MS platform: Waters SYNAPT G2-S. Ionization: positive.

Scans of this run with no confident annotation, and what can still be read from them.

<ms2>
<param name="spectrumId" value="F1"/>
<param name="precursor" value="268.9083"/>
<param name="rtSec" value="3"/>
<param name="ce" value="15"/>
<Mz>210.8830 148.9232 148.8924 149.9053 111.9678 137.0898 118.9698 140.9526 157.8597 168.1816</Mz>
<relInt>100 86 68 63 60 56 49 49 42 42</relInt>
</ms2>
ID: Formula: undetermined. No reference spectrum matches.

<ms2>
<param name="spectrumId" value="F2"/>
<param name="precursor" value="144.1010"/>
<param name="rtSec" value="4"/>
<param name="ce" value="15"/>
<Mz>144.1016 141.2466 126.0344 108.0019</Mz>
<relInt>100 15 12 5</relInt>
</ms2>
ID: Ion formula C7H14NO2+; adduct and structure open. This scan alone may not settle the call.

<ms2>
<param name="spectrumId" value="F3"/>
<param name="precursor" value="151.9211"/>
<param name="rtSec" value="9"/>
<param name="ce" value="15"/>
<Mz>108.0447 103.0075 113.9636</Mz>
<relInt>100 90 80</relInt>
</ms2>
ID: Likely inorganic or metal-containing ion. This scan alone may not settle the call.

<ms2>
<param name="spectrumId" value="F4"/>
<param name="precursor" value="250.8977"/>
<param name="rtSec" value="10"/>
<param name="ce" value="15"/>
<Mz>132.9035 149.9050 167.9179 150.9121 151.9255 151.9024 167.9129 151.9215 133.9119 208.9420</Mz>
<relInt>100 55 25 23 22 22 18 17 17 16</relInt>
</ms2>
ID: Likely inorganic or metal-containing ion. This scan alone may not settle the call.

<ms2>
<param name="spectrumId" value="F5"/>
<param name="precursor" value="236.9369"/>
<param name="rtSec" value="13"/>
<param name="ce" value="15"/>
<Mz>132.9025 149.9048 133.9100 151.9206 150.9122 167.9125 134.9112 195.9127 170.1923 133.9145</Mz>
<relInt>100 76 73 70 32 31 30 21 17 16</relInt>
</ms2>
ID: Likely inorganic or metal-containing ion.

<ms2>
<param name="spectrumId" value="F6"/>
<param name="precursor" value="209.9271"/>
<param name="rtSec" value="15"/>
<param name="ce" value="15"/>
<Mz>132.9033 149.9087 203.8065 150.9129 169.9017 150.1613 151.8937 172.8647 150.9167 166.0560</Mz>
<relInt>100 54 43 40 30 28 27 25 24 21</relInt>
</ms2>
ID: Likely inorganic or metal-containing ion. This scan alone may not settle the call. The spectrum may be mixed.

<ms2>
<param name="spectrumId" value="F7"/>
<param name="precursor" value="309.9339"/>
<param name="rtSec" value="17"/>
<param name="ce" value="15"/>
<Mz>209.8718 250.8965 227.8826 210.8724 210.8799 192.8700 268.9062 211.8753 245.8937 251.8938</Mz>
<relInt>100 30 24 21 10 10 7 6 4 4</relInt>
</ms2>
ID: Likely inorganic or metal-containing ion.

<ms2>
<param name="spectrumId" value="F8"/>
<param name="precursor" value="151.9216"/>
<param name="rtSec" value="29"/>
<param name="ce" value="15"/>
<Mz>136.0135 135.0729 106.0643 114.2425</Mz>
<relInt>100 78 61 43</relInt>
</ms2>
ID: Likely inorganic or metal-containing ion. This scan alone may not settle the call.

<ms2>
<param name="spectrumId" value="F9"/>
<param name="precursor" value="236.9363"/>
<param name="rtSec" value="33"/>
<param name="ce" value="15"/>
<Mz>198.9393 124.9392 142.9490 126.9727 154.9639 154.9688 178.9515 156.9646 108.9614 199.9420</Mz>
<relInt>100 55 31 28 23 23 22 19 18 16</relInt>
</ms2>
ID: Likely inorganic or metal-containing ion. This scan alone may not settle the call.

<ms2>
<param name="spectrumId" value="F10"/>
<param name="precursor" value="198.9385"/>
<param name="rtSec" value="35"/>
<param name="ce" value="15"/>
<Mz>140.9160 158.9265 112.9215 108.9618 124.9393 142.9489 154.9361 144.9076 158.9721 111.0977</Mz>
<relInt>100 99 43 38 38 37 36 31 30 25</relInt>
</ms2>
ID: Mass differences fit 3 H2O to 144.9076, C2H2O3 to 124.9393. Formula: undetermined. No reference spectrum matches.

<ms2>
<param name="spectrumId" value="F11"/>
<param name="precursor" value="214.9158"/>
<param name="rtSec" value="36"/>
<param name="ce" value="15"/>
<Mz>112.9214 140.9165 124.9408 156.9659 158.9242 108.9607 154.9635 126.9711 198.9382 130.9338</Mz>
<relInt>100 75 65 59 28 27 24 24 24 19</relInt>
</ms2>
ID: Likely inorganic or metal-containing ion.

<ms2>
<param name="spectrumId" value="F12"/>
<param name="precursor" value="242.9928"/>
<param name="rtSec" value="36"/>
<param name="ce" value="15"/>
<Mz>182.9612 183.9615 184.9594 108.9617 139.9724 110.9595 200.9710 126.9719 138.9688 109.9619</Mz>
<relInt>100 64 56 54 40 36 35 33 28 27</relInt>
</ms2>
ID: Likely inorganic or metal-containing ion.

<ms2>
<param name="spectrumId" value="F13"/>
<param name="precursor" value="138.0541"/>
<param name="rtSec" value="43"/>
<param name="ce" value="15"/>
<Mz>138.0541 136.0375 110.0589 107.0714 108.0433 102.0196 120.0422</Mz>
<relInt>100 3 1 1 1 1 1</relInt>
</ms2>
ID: Ion formula C7H8NO2+; adduct and structure open. This scan alone may not settle the call.

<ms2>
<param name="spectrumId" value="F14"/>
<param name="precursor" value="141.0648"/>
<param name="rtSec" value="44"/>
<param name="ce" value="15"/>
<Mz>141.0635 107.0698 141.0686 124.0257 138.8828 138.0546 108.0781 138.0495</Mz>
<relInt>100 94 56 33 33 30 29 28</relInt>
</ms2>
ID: Ion formula probably C6H9N2O2+. This scan alone may not settle the call.

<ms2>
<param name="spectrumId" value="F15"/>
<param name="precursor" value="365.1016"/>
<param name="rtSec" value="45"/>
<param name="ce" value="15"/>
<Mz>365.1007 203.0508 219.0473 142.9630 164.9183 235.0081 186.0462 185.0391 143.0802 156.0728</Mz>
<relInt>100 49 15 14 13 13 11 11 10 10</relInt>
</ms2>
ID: Mass differences fit C6H10O5 to 203.0508, C6H12O6 to 185.0391. Candidate ion formulas, none certain: C13H21N2O8S+, score 0.09. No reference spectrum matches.

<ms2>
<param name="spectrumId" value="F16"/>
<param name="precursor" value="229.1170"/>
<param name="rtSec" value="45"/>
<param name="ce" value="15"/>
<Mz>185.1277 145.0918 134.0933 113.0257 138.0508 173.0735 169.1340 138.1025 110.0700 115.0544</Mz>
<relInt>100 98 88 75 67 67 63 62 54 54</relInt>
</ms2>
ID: Ion formula probably C10H17N2O4+. This scan alone may not settle the call.

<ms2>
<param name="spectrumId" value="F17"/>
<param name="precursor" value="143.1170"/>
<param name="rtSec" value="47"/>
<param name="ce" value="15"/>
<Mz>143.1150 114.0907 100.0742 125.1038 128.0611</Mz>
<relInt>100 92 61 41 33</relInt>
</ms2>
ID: Ion formula probably C7H15N2O+. This scan alone may not settle the call.

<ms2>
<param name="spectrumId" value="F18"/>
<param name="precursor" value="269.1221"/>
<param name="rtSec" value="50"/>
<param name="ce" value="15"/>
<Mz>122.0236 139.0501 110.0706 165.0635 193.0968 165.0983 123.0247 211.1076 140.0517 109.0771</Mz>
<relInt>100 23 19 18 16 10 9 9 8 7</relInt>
<ann>"C6H4NO2+" "C6H7N2O2+" "C5H8N3+" "" "C10H13N2O2+" "C4H13N4O3+" "" "C10H15N2O3+" "" "C6H9N2+"</ann>
</ms2>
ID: [M+H]+ of C11H16N4O4; a weak lead is N-Acetyl-L-carnosine, CC(=O)NCCC(=O)NC(Cc1cnc[nH]1)C(=O)O or something close to it. Class: Carboxylic acids and derivatives. This scan alone may not settle the call.
Possible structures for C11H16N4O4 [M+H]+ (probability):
N-Acetyl-L-carnosine, CC(=O)NCCC(=O)NC(Cc1cnc[nH]1)C(=O)O, p=0.21
Histidylhydroxyproline, NC(Cc1c[nH]cn1)C(=O)N1CC(O)CC1C(=O)O, p=0.03
other, p=0.76

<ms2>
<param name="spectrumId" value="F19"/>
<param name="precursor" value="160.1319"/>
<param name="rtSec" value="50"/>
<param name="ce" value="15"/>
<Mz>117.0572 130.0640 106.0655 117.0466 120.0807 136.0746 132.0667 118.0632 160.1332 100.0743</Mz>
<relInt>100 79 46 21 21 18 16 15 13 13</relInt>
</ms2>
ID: Ion formula probably C8H18NO2+. This scan alone may not settle the call. Some main peaks are unassigned, so the spectrum may be mixed.

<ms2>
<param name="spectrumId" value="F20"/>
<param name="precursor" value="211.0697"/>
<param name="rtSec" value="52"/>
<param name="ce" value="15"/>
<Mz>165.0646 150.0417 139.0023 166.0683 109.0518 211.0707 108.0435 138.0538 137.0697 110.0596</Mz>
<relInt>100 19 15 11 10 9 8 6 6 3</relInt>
<ann>"C8H9N2O2+" "" "" "" "" "C9H11N2O4+ precursor" "C6H6NO+" "C7H8NO2+" "C7H9N2O+" ""</ann>
</ms2>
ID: [M+H]+ of C9H10N2O4; best candidate, uncertain: 2-[(1-methyl-6-oxopyridine-3-carbonyl)amino]acetic acid, Cn1cc(C(=O)NCC(=O)O)ccc1=O. Class: Carboxylic acids and derivatives.
Possible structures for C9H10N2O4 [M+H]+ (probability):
2-[(1-methyl-6-oxopyridine-3-carbonyl)amino]acetic acid, Cn1cc(C(=O)NCC(=O)O)ccc1=O, p=0.64
other, p=0.36

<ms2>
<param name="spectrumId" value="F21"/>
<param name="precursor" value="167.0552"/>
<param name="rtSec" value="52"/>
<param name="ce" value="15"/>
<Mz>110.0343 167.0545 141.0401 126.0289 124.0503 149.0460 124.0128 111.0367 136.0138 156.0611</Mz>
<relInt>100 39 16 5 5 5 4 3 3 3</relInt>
<ann>"C4H4N3O+" "C6H7N4O2+ precursor" "C4H5N4O2+" "C4H4N3O2+" "C5H6N3O+" "C6H5N4O+" "" "" "" ""</ann>
</ms2>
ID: [M+H]+ of C6H6N4O2; best candidate, uncertain: 1-Methylxanthine, Cn1c(=O)[nH]c2nc[nH]c2c1=O. Class: Imidazopyrimidines.
Possible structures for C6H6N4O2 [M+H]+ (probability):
1-Methylxanthine, Cn1c(=O)[nH]c2nc[nH]c2c1=O, p=0.64
3-imino-5-methylpyrrolo[3,4-c]pyrazole-4,6-diol, Cn1c(O)c2c(c1O)C(=N)N=N2, p=0.05
other, p=0.31

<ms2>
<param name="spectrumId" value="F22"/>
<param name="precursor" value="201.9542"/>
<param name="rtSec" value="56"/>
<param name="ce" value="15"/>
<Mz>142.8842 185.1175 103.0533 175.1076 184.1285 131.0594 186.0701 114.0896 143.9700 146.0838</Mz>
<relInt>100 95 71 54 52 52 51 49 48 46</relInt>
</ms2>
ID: Formula: undetermined. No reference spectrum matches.

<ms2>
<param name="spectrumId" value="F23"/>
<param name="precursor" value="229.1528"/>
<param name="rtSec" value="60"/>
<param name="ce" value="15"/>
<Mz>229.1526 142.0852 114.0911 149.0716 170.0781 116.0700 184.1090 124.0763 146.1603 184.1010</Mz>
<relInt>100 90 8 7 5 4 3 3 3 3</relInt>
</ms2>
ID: Candidate ion formulas, none certain: C11H21N2O3+, score 0.24. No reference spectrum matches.

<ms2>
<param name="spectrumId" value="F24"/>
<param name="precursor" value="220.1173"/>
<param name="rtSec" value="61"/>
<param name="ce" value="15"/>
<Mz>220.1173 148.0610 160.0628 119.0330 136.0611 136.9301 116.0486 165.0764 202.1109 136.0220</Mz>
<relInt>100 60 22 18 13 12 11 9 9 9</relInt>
<ann>"C10H14N5O+ precursor" "C6H6N5+" "C7H6N5+" "" "C5H6N5+" "" "C8H6N+" "C7H9N4O+" "" ""</ann>
</ms2>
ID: [M+H]+ of C10H13N5O; a weak lead is Zeatin, CC(=CCNc1nc[nH]c2ncnc1-2)CO or something close to it. Class: Imidazopyrimidines. This scan alone may not settle the call.
Possible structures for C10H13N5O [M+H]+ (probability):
Zeatin, CC(=CCNc1nc[nH]c2ncnc1-2)CO, p=0.47
CC1(C)OC1CNc1ncnc2nc[nH]c12 (in silico), p=0.06
3-ethyl-1-(7H-purin-6-yl)azetidin-3-ol, CCC1(O)CN(c2ncnc3nc[nH]c23)C1, p=0.03
other, p=0.44

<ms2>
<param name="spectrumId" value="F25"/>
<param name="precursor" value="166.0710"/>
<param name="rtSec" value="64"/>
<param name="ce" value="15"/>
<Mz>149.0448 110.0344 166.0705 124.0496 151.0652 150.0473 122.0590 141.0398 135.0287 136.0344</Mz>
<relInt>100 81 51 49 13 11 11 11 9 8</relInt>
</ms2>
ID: Mass differences fit NH3 to 149.0448. Formula: undetermined. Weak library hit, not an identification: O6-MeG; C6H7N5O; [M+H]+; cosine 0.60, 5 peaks.

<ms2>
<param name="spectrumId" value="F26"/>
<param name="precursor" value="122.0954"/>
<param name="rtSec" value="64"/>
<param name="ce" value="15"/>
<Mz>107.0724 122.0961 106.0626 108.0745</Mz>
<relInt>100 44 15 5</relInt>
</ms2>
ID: [M+H]+ of C8H11N; best candidate, uncertain: N,N-Dimethylaniline, CN(C)c1ccccc1. Class: Pyridines and derivatives.
Possible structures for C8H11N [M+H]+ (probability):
N,N-Dimethylaniline, CN(C)c1ccccc1, p=0.57
2,4,6-Trimethylpyridine, Cc1cc(C)nc(C)c1, p=0.05
other, p=0.38

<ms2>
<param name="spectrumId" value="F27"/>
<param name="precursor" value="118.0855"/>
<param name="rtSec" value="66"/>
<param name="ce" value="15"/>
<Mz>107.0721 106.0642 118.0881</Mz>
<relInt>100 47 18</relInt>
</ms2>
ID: Ion formula probably C5H12NO2+. This scan alone may not settle the call. Some main peaks are unassigned, so the spectrum may be mixed.

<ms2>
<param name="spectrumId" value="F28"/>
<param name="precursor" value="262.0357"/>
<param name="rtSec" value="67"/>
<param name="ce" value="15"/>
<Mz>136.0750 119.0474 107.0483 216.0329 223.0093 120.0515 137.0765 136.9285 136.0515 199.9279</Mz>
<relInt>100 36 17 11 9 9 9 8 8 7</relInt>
<ann>"C8H10NO+" "" "C7H7O+" "C8H10NO4S+" "" "" "" "" "" ""</ann>
</ms2>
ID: Ion formula C9H12NO6S+; adduct and structure open. This scan alone may not settle the call. The spectrum may be mixed.
Possible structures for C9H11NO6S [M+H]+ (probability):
tyrosine O-sulfate, NC(Cc1ccc(OS(=O)(=O)O)cc1)C(=O)O, p=0.24
N-sulfotyrosine, O=C(O)C(Cc1ccc(O)cc1)NS(=O)(=O)O, p=0.11
2-amino-3-(2-sulfooxyphenyl)propanoic acid, NC(Cc1ccccc1OS(=O)(=O)O)C(=O)O, p=0.08
other, p=0.57

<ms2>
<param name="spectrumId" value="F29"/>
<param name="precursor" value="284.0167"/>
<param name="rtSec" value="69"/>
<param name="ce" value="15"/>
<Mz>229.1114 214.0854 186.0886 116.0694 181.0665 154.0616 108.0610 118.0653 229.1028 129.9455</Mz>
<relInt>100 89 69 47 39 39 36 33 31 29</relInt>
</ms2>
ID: Small ions: 116.0694 C5H10NO2+. Formula: undetermined. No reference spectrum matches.

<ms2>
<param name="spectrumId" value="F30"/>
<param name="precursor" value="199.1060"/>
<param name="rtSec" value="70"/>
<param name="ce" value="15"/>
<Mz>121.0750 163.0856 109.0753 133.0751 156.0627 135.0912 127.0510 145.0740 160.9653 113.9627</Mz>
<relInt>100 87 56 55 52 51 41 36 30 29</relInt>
<ann>"C7H9N2+" "C9H11N2O+" "C6H9N2+" "C8H9N2+" "" "C8H11N2+" "C5H7N2O2+" "" "" ""</ann>
</ms2>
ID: Ion formula probably C9H15N2O3+. This scan alone may not settle the call.
